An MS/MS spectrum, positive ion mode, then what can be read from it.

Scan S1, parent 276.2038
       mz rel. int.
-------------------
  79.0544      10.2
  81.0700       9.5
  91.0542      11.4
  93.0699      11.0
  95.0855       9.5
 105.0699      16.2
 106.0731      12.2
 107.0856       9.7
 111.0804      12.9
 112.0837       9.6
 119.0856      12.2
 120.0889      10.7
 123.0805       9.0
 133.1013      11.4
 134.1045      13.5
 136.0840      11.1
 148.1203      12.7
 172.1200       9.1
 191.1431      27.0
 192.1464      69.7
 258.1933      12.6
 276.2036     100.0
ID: Ion formula C18H27O2+; adduct and structure open. What was isolated is the M+1 isotope of that ion. RT = 12.6 min

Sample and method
Sample origin: Solanum lycopersicum
Instrument: Q Exactive
Study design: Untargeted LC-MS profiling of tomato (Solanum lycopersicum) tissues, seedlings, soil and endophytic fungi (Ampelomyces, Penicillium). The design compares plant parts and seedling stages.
Material: Seedling
Method: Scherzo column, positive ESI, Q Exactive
Time: 48h
Extract: methanol-water (1:1)
Dataset: Tomato Endophyte Positive Mode
